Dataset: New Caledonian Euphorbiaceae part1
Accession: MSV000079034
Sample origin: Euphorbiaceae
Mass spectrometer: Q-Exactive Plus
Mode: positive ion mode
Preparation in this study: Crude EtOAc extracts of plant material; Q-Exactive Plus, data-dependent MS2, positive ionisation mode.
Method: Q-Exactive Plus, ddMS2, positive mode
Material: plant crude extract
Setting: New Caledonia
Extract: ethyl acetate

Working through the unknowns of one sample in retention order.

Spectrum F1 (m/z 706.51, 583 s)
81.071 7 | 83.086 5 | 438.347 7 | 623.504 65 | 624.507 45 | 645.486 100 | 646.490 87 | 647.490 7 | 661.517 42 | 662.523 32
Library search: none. Formula: undetermined. By mass alone: 81.071 C6H9+.

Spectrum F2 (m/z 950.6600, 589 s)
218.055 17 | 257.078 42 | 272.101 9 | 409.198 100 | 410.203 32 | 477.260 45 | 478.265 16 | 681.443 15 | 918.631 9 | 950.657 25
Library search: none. Formula: undetermined.

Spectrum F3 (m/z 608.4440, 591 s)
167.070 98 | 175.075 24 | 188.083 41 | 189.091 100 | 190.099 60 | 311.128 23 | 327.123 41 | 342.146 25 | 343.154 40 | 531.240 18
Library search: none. Formula: undetermined.

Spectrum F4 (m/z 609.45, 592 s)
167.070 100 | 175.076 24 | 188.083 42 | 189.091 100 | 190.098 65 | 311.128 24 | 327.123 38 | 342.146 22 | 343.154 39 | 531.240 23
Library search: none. Formula: undetermined.

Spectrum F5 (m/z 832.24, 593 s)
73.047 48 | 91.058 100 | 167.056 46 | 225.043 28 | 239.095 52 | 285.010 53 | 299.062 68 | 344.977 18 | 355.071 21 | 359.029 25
Reads as siloxane background ion.

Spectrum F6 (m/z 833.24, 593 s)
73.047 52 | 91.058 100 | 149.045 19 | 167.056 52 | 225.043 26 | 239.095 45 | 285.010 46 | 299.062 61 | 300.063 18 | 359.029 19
Reads as siloxane background ion.

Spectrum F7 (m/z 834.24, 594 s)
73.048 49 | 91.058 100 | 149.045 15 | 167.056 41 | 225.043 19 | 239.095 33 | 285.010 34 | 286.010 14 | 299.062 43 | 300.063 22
Reads as siloxane background ion.

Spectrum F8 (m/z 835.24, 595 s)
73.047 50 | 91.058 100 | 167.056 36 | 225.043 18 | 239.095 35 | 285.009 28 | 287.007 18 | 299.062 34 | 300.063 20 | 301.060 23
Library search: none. Formula: undetermined.
